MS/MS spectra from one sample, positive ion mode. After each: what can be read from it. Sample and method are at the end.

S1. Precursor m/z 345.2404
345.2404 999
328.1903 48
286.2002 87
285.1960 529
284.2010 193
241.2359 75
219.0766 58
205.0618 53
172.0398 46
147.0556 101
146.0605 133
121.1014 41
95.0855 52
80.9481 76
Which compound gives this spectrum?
Ion formula probably C20H34NaO3+. Another ion of the same compound would help confirm this. Retention time: 263 s.

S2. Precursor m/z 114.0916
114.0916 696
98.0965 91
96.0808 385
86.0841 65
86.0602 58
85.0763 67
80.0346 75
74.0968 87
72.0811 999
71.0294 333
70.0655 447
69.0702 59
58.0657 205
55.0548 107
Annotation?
Ion C6H12NO+, likely [M+H]+ of C6H11NO; structure open. Retention time: 265 s.
Fragment ions: m/z 55.0548 C4H7+ (loss of C2H5NO); m/z 58.0657 C3H8N+ (loss of C3H4O); m/z 69.0702 C5H9+ (loss of CH3NO); m/z 70.0655 C4H8N+ (loss of C2H4O); m/z 72.0811 C4H10N+ (loss of C2H2O); m/z 86.0602 C4H8NO+ (loss of C2H4); m/z 96.0808 C6H10N+ (loss of H2O); m/z 114.0916 precursor
Structure candidates for C6H11NO [M+H]+, most likely first: 3-iminohexan-2-one, CCCC(=N)C(C)=O (0.08); 2-Acetylpyrrolidine, CC(=O)C1CCCN1 (0.05); 5-iminohexan-2-one, CC(=N)CCC(C)=O (0.03); something else (0.84)

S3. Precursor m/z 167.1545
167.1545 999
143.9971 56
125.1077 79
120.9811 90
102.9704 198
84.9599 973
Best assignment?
Ion formula probably C10H19N2+. The call may need more than this one scan. Much of the strong signal is not assigned to this ion. Retention time: 266 s.

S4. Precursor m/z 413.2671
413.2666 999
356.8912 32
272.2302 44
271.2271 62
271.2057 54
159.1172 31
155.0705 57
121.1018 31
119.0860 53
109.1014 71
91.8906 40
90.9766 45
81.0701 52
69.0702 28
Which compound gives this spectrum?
Ion formula probably C24H38NaO4+. This scan alone may not settle the call. Retention time: 266 s.
Fragment ions: m/z 69.0702 C5H9+; m/z 81.0701 C6H9+; m/z 109.1014 C8H13+; m/z 119.0860 C9H11+; m/z 121.1018 C9H13+; m/z 155.0705 C8H11O3+; m/z 159.1172 C12H15+; m/z 271.2057 C19H27O+ (loss of C5H11NaO3); m/z 271.2271 C16H31O3+ (loss of C8H7NaO); m/z 413.2666 precursor
Structure candidates for C24H38O4 [M+Na]+, most likely first: 3a,7k-chenodeoxy-cholic-acid, CC(CCC(=O)O)C1CCC2C3C(=O)CC4CC(O)CCC4(C)C3CCC12C (0.14); something else (0.86)

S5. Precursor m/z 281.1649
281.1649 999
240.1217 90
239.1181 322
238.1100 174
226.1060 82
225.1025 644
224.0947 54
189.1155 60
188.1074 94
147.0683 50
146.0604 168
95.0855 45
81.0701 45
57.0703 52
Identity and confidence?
Ion formula probably C18H21N2O+. Retention time: 267 s.
Fragment ions: m/z 57.0703 C4H9+; m/z 81.0701 C6H9+; m/z 95.0855 C7H11+ (loss of C11H10N2O); m/z 146.0604 C9H8NO+ (loss of C9H13N); m/z 188.1074 C12H14NO+ (loss of C6H7N); m/z 225.1025 C14H13N2O+ (loss of C4H8); m/z 238.1100 C15H14N2O+•; m/z 239.1181 C15H15N2O+ (loss of C3H6); m/z 281.1649 precursor

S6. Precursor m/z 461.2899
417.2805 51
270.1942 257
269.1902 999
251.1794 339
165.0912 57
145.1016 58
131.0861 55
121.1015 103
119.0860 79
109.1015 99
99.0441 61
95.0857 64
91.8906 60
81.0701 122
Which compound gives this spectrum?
Ion C27H41O6+, likely [M+H]+ of C27H40O6; structure open. Retention time: 267 s.
Fragment ions: m/z 81.0701 C6H9+; m/z 95.0857 C7H11+; m/z 99.0441 C5H7O2+; m/z 109.1015 C8H13+; m/z 119.0860 C9H11+; m/z 121.1015 C9H13+; m/z 131.0861 C10H11+; m/z 145.1016 C11H13+; m/z 165.0912 C10H13O2+; m/z 251.1794 C19H23+; m/z 269.1902 C19H25O+ (loss of C8H16O5)

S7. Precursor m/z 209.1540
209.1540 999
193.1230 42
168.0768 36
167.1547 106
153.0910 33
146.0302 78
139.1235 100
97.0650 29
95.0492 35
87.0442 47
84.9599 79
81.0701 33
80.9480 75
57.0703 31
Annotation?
Composition C13H21O2+; not identified further. This scan alone may not settle the call. Retention time: 267 s.

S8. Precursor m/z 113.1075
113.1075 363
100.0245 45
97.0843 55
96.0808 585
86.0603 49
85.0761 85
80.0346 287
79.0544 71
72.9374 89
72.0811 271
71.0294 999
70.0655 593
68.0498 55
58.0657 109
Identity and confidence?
Ion C6H13N2+, likely [M+H]+ of C6H12N2; structure open. Retention time: 269 s.
Fragment ions: m/z 58.0657 C3H8N+ (loss of C3H5N); m/z 68.0498 C4H6N+ (loss of C2H7N); m/z 70.0655 C4H8N+ (loss of C2H5N); m/z 72.0811 C4H10N+ (loss of C2H3N); m/z 85.0761 C4H9N2+ (loss of C2H4); m/z 96.0808 C6H10N+ (loss of NH3); m/z 113.1075 precursor

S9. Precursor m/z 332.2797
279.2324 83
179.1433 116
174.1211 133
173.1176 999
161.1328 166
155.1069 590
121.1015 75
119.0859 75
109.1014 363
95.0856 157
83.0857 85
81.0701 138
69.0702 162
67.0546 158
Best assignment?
Ion C18H38NO4+, likely [M+NH4]+ of C18H34O4; structure open. Likely class: Fatty Acyls. Retention time: 269 s.
Fragment ions: m/z 67.0546 C5H7+; m/z 69.0702 C5H9+; m/z 81.0701 C6H9+; m/z 83.0857 C6H11+; m/z 95.0856 C7H11+; m/z 109.1014 C8H13+; m/z 119.0859 C9H11+; m/z 121.1015 C9H13+; m/z 155.1069 C9H15O2+ (loss of C9H23NO2); m/z 161.1328 C12H17+ (loss of C6H21NO4); m/z 173.1176 C9H17O3+ (loss of C9H21NO); m/z 179.1433 C12H19O+ (loss of C6H19NO3); m/z 279.2324 C18H31O2+ (loss of 2 H2O + NH3)

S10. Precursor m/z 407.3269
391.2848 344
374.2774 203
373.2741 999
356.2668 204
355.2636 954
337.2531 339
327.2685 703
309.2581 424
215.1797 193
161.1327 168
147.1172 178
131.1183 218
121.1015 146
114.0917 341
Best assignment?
Composition C24H43N2O3+; not identified further. This scan alone may not settle the call. Much of the strong signal is not assigned to this ion. Retention time: 269 s.

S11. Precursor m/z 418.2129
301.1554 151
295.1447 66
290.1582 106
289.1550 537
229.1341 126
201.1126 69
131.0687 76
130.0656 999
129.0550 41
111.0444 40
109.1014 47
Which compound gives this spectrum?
Ion C25H28N3O3+, likely [M+H]+ of C25H27N3O3; structure open. Retention time: 270 s.
Fragment ions: m/z 109.1014 C8H13+; m/z 111.0444 C6H7O2+; m/z 129.0550 C6H9O3+; m/z 130.0656 C9H8N+; m/z 229.1341 C14H17N2O+ (loss of C11H11NO2); m/z 289.1550 C16H21N2O3+ (loss of C9H7N); m/z 295.1447 C18H19N2O2+ (loss of C7H9NO); m/z 301.1554 C17H21N2O3+ (loss of C8H7N)

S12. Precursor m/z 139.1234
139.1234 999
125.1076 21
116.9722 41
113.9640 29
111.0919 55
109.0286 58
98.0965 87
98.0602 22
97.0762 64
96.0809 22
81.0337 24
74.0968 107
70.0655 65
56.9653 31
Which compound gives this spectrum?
Ion formula probably C8H15N2+. This scan alone may not settle the call. Retention time: 271 s.
Fragment ions: m/z 70.0655 C4H8N+ (loss of C4H7N); m/z 74.0968 C4H12N+ (loss of C4H3N); m/z 96.0809 C6H10N+ (loss of C2H5N); m/z 97.0762 C5H9N2+ (loss of C3H6); m/z 98.0965 C6H12N+ (loss of C2H3N); m/z 111.0919 C6H11N2+ (loss of C2H4); m/z 125.1076 C7H13N2+ (loss of CH2); m/z 139.1234 precursor

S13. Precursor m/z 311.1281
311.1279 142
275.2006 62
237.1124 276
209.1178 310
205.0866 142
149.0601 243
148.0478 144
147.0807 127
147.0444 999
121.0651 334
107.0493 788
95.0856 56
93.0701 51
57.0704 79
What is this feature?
Tentatively 5-hydroxy-1,7-bis(4-hydroxyphenyl)hepta-4,6-dien-3-one, O=C(C=C(O)C=Cc1ccc(O)cc1)CCc1ccc(O)cc1 or a related isomer (C19H18O4, [M+H]+). Retention time: 272 s.
Fragment ions: m/z 57.0704 C4H9+; m/z 93.0701 C7H9+; m/z 95.0856 C7H11+; m/z 107.0493 C7H7O+; m/z 121.0651 C8H9O+ (loss of C11H10O3); m/z 147.0444 C9H7O2+ (loss of C10H12O2); m/z 147.0807 C10H11O+ (loss of C9H8O3); m/z 149.0601 C9H9O2+ (loss of C10H10O2); m/z 205.0866 C12H13O3+ (loss of C7H6O); m/z 311.1279 precursor
Structure candidates for C19H18O4 [M+H]+, most likely first: 5-hydroxy-1,7-bis(4-hydroxyphenyl)hepta-4,6-dien-3-one, O=C(C=C(O)C=Cc1ccc(O)cc1)CCc1ccc(O)cc1 (0.40); something else (0.60)

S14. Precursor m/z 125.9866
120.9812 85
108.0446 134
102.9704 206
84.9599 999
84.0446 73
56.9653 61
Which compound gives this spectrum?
Probably not a sample metabolite as such: calcium adduct ion, CaC3H4NO2+. Retention time: 274 s.

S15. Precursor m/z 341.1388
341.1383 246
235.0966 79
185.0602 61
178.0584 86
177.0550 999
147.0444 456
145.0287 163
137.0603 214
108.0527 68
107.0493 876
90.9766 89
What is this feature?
Tentatively COc1cc(C=CC(=O)CC(=O)CCc2ccc(O)cc2)ccc1O (C20H20O5, [M+H]+). Retention time: 274 s.
Fragment ions: m/z 107.0493 C7H7O+; m/z 137.0603 C8H9O2+; m/z 145.0287 C9H5O2+ (loss of C11H16O3); m/z 147.0444 C9H7O2+ (loss of C11H14O3); m/z 177.0550 C10H9O3+ (loss of C10H12O2); m/z 185.0602 C12H9O2+ (loss of C8H12O3); m/z 235.0966 C13H15O4+ (loss of C7H6O); m/z 341.1383 precursor
Structure candidates for C20H20O5 [M+H]+, most likely first: COc1cc(C=CC(=O)CC(=O)CCc2ccc(O)cc2)ccc1O (0.53); something else (0.47)

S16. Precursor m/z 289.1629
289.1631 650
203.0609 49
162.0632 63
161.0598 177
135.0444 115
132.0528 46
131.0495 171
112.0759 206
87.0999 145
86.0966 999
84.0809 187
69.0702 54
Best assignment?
Tentatively Piperanine, O=C(C=CCCc1ccc2c(c1)OCO2)N1CCCCC1 or a related isomer (C17H21NO3, [M+H]+). What was isolated is the M+1 isotope of that ion. Retention time: 276 s.

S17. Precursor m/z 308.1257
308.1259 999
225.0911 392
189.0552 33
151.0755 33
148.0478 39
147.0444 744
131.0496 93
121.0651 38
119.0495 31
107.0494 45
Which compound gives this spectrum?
Ion formula probably C17H19NNaO3+. This scan alone may not settle the call. Retention time: 276 s.
Fragment ions: m/z 107.0494 C7H7O+; m/z 119.0495 C8H7O+ (loss of C9H12NNaO2); m/z 121.0651 C8H9O+ (loss of C9H10NNaO2); m/z 131.0496 C9H7O+ (loss of C8H12NNaO2); m/z 147.0444 C9H7O2+ (loss of C8H12NNaO); m/z 151.0755 C9H11O2+ (loss of C8H8NNaO); m/z 189.0552 C11H9O3+ (loss of C6H10NNa); m/z 225.0911 C15H13O2+ (loss of C2H6NNaO); m/z 308.1259 precursor

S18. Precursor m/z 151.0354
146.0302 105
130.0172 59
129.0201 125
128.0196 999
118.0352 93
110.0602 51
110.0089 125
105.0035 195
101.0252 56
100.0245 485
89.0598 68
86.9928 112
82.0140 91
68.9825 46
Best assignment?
Probably not a sample metabolite as such: magnesium adduct ion, MgC5H7N2O2+. Retention time: 277 s.

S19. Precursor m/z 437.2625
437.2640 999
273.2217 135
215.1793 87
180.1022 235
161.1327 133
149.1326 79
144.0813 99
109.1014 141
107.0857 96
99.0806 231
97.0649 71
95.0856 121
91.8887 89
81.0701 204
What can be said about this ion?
By mass alone: 161.1327 C12H17+, 149.1326 C11H17+, 144.0813 C10H10N+, 109.1014 C8H13+, 107.0857 C8H11+, 99.0806 C6H11O+, 97.0649 C6H9O+, 95.0856 C7H11+, 81.0701 C6H9+. Ranked ion formulas (unconfirmed): C21H38N2NaO6+, score 0.14. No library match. Retention time: 277 s.

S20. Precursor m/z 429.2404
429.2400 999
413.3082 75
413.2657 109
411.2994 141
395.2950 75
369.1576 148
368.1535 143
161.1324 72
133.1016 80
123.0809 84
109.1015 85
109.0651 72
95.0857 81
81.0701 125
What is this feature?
Ion formula probably C24H38KO4+. This scan alone may not settle the call. Retention time: 281 s.

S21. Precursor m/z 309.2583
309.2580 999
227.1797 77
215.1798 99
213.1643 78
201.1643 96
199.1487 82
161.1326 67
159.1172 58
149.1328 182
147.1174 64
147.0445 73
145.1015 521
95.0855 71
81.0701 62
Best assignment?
Ranked ion formulas (unconfirmed): C23H33+, score 0.83. Assuming C23H33+: fragment formulas: 227.1797 C17H23+, 215.1798 C16H23+, 213.1643 C16H21+, 201.1643 C15H21+, 199.1487 C15H19+, 161.1326 C12H17+, 159.1172 C12H15+, 149.1328 C11H17+, 147.1174 C11H15+, 145.1015 C11H13+, 95.0855 C7H11+, 81.0701 C6H9+. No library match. Retention time: 281 s.

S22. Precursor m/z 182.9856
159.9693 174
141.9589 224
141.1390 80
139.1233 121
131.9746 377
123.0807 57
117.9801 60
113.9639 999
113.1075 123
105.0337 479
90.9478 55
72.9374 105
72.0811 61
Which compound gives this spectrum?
Likely inorganic or metal-containing ion. Retention time: 284 s.

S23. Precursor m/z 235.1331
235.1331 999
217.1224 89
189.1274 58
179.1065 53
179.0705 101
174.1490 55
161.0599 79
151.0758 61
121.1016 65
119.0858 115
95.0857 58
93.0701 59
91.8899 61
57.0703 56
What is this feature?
Ion C14H19O3+, likely [M+H]+ of C14H18O3; structure open. Retention time: 285 s.
Fragment ions: m/z 57.0703 C4H9+ (loss of C10H10O3); m/z 93.0701 C7H9+ (loss of C7H10O3); m/z 95.0857 C7H11+ (loss of C7H8O3); m/z 119.0858 C9H11+ (loss of C5H8O3); m/z 121.1016 C9H13+ (loss of C5H6O3); m/z 151.0758 C9H11O2+ (loss of C5H8O); m/z 161.0599 C10H9O2+ (loss of C4H10O); m/z 179.0705 C10H11O3+ (loss of C4H8); m/z 179.1065 C11H15O2+ (loss of C3H4O); m/z 189.1274 C13H17O+ (loss of CH2O2); m/z 217.1224 C14H17O2+ (loss of H2O); m/z 235.1331 precursor
Structure candidates for C14H18O3 [M+H]+, most likely first: CC(C)=CCCC1=CCC2C(=O)OC(=O)C2C1 (0.20); CC(C)=CCC1C(C)=CCC2C(=O)OC(=O)C21 (0.09); CC(C)=CC1C=C(C)C(C)C2C(=O)OC(=O)C12 (0.07); CC(C)=CC1=C(C)C(C)C2C(=O)OC(=O)C2C1 (0.06); CC(C)=CC1C=CC(C)(C)C2C(=O)OC(=O)C12 (0.03); something else (0.55)

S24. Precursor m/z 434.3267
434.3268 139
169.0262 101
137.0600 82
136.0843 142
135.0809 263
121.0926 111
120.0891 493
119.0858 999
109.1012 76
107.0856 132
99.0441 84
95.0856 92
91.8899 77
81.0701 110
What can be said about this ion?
Composition C26H44NO4+; not identified further. This scan alone may not settle the call. Retention time: 285 s.
Fragment ions: m/z 81.0701 C6H9+; m/z 95.0856 C7H11+; m/z 99.0441 C5H7O2+; m/z 107.0856 C8H11+; m/z 109.1012 C8H13+; m/z 119.0858 C9H11+; m/z 135.0809 C9H11O+; m/z 137.0600 C8H9O2+; m/z 434.3268 precursor

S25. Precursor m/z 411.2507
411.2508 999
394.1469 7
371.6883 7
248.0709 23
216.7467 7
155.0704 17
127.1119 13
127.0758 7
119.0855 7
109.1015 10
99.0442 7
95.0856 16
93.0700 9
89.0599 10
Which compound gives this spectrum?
Ion formula probably C24H36NaO4+. This scan alone may not settle the call. Retention time: 285 s.
Fragment ions: m/z 93.0700 C7H9+; m/z 95.0856 C7H11+; m/z 99.0442 C5H7O2+; m/z 109.1015 C8H13+; m/z 119.0855 C9H11+; m/z 127.0758 C7H11O2+; m/z 127.1119 C8H15O+; m/z 155.0704 C8H11O3+; m/z 411.2508 precursor
Structure candidates for C24H36O4 [M+Na]+, most likely first: 5,7-dihydroxy-2-pentadecylchromen-4-one, CCCCCCCCCCCCCCCc1cc(=O)c2c(O)cc(O)cc2o1 (0.11); something else (0.89)

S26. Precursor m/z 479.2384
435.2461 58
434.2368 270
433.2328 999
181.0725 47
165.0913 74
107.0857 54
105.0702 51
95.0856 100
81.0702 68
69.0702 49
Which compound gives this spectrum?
Losses from the precursor: CH2O2 to 433.2328. By mass alone: 107.0857 C8H11+, 105.0702 C8H9+, 95.0856 C7H11+, 81.0702 C6H9+. Formula: undetermined. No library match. Retention time: 287 s.

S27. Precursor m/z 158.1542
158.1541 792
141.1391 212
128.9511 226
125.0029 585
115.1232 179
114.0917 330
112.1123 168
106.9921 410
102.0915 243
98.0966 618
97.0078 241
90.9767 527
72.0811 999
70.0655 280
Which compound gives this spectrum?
Ion C9H20NO+, likely [M+H]+ of C9H19NO; structure open. Retention time: 287 s.

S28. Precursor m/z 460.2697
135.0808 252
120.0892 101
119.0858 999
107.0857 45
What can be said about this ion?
By mass alone: 135.0808 C9H11O+, 119.0858 C9H11+. Formula: undetermined. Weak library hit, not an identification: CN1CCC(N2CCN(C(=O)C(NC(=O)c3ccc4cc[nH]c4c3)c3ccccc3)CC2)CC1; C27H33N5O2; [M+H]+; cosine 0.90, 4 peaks. Retention time: 287 s.

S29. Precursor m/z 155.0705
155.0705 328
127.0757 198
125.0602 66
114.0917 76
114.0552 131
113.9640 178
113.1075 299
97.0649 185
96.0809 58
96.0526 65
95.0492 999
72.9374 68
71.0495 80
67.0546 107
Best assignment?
Ion C8H11O3+, likely [M+H]+ of C8H10O3; structure open. Retention time: 289 s.
Fragment ions: m/z 67.0546 C5H7+ (loss of C3H4O3); m/z 71.0495 C4H7O+ (loss of C4H4O2); m/z 95.0492 C6H7O+ (loss of C2H4O2); m/z 97.0649 C6H9O+ (loss of C2H2O2); m/z 125.0602 C7H9O2+ (loss of CH2O); m/z 127.0757 C7H11O2+ (loss of CO); m/z 155.0705 precursor

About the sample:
Species: Homo sapiens
Mass spectrometer: Q Exactive
Study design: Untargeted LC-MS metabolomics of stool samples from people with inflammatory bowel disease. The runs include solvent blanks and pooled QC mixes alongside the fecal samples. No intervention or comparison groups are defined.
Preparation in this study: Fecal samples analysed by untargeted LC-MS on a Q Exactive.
Material: feces
Clinical group: inflammatory bowel disease
Project: IBD Stool Samples Metabolomics
MassIVE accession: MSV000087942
